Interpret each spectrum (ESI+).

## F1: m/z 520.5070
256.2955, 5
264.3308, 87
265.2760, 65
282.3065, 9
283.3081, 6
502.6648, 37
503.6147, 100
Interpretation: Ion formula C34H66NO2+; adduct and structure open. A better scan would help confirm this. Much of the strong signal is not assigned to this ion. RT = 56.1 min

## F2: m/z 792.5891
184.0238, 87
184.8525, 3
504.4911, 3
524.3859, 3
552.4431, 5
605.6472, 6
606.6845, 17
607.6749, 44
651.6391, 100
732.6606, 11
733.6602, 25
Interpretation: Ion formula probably C46H83NO7P+. A better scan would help confirm this. Much of the strong signal is not assigned to this ion. RT = 56.1 min

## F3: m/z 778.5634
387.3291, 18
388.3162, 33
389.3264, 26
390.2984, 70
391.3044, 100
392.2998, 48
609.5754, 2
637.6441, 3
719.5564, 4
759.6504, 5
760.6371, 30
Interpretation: Ion formula probably C45H79NO7P+. The selected precursor is its M+2 isotope peak. RT = 56.2 min

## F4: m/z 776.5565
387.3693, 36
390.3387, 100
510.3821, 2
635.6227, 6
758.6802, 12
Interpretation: Tentatively the lipid PE 40:5 (C45H80NO8P, [M+H-H2O]+). A better scan would help confirm this. (p = 0.67). RT = 56.2 min

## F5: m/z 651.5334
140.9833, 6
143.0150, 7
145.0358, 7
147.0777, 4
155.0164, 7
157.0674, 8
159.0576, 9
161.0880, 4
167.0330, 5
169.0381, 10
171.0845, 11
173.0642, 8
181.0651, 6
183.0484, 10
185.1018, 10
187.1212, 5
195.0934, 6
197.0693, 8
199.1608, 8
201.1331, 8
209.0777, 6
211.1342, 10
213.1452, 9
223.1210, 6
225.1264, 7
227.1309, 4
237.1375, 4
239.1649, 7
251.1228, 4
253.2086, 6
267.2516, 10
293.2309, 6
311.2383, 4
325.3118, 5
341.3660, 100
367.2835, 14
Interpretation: Ion formula C43H71O4+; adduct and structure open. A better scan would help confirm this. RT = 56.4 min

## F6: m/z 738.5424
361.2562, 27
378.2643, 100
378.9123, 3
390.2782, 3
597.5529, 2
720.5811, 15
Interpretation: Ion formula probably C42H77NO7P+. A better scan would help confirm this. (p = 0.73). RT = 56.5 min.
Annotated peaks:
m/z 378.2643 C22H36NO4+

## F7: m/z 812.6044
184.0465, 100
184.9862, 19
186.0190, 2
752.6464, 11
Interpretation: Ion formula probably C46H85NO8P+. The selected precursor is its M+2 isotope peak. RT = 56.5 min

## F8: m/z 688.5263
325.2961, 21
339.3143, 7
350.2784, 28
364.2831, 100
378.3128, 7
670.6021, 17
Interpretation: Ion C38H75NO7P+, likely [M+H]+ of C38H74NO7P; structure open. Class: Glycerophospholipids. A better scan would help confirm this. (p = 0.93). RT = 56.6 min.
Annotated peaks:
m/z 364.2831 C22H38NO3+
m/z 378.3128 C20H45NO3P+

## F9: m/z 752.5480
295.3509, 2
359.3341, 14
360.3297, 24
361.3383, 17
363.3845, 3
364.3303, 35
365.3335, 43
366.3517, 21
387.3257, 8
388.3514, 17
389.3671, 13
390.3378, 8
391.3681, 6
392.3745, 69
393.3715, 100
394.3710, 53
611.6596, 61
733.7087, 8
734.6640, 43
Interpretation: Ion formula probably C43H77NO7P+. The selected precursor is its M+2 isotope peak. RT = 56.8 min

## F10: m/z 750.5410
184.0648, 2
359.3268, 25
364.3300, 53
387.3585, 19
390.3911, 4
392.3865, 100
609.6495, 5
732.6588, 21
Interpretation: Ion formula C43H77NO7P+; adduct and structure open. A better scan would help confirm this. RT = 56.8 min

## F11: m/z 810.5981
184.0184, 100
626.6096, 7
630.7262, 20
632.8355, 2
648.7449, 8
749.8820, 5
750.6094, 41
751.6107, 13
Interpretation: Ion formula probably C46H85NO8P+. A better scan would help confirm this. Much of the strong signal is not assigned to this ion. RT = 57.0 min

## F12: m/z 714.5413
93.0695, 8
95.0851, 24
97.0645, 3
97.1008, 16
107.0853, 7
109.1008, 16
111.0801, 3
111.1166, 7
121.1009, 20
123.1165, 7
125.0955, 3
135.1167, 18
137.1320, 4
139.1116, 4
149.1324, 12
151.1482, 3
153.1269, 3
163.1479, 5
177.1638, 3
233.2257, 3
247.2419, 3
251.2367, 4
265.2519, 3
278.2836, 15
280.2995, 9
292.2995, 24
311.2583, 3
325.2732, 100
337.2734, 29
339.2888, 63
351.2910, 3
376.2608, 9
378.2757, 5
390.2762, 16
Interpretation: Ion C40H77NO7P+, likely [M+H]+ of C40H76NO7P; structure open. Class: Glycerophospholipids. (p = 0.99). RT = 57.0 min.
Annotated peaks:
m/z 93.0695 C7H9+
m/z 95.0851 C7H11+
m/z 97.1008 C7H13+
m/z 107.0853 C8H11+
m/z 109.1008 C8H13+
m/z 111.1166 C8H15+
m/z 121.1009 C9H13+
m/z 123.1165 C9H15+
m/z 135.1167 C10H15+
m/z 137.1320 C10H17+
m/z 149.1324 C11H17+
m/z 163.1479 C12H19+
m/z 251.2367 C17H31O+
m/z 278.2836 C19H36N+
m/z 280.2995 C19H38N+
m/z 292.2995 C20H38N+
m/z 325.2732 C20H37O3+
m/z 337.2734 C21H37O3+
m/z 339.2888 C21H39O3+
m/z 376.2608 C19H39NO4P+
m/z 378.2757 C19H41NO4P+
m/z 390.2762 C20H41NO4P+

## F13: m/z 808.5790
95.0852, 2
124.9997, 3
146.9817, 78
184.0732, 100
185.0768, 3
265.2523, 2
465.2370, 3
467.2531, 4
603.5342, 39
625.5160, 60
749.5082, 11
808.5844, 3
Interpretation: Ion formula probably C44H84NNaO8P+. A better scan would help confirm this. (p = 0.69). RT = 57.1 min.
Annotated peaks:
m/z 146.9817 C2H5NaO4P+
m/z 749.5082 C41H75NaO8P+ (C3H9N lost)
m/z 808.5844 precursor

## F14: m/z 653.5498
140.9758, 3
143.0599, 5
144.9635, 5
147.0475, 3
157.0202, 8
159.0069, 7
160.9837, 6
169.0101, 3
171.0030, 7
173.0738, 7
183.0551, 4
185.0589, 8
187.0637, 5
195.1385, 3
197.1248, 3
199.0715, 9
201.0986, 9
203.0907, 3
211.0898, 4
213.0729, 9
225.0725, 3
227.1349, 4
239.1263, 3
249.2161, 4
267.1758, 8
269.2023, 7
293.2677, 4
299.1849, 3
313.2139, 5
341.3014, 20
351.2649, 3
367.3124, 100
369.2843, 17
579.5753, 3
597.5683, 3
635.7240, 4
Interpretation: Ion formula C43H73O4+; adduct and structure open. A better scan would help confirm this. RT = 57.2 min

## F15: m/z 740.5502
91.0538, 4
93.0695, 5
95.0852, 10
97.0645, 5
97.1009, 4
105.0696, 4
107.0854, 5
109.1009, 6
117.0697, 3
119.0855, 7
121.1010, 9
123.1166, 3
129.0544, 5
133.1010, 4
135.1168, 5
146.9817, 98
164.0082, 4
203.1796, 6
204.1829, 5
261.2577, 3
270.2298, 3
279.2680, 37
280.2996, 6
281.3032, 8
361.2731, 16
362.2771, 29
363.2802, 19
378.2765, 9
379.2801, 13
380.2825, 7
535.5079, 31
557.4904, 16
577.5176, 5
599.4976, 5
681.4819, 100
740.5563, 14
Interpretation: Ion C40H80NNaO7P+, likely [M+Na]+ of C40H80NO7P; structure open. Class: Glycerophospholipids. (p = 0.85). RT = 57.2 min.
Annotated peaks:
m/z 93.0695 C7H9+
m/z 95.0852 C7H11+
m/z 97.0645 C6H9O+
m/z 107.0854 C8H11+
m/z 109.1009 C8H13+
m/z 119.0855 C9H11+
m/z 121.1010 C9H13+
m/z 129.0544 C6H9O3+
m/z 135.1168 C10H15+
m/z 146.9817 C2H5NaO4P+
m/z 164.0082 C2H8NNaO4P+
m/z 203.1796 C15H23+
m/z 279.2680 C19H35O+
m/z 280.2996 C19H38N+
m/z 361.2731 C23H37O3+
m/z 379.2801 C21H40NaO4+
m/z 535.5079 C35H67O3+
m/z 681.4819 C37H71NaO7P+ (C3H9N lost)
m/z 740.5563 precursor

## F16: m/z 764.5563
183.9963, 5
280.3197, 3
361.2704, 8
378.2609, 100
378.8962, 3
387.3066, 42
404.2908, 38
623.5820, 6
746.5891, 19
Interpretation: Ion formula C44H79NO7P+; adduct and structure open. A better scan would help confirm this. RT = 57.2 min

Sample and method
Species: Homo sapiens
Acquired on: LTQ Orbitrap Velos
Preparation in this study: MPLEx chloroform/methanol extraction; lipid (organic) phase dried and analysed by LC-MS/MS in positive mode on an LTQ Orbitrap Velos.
Method: lipidomics, positive mode
Time: 18 hours
Treatment: mock infection
Material: Calu-3 2B4 cells
Dataset: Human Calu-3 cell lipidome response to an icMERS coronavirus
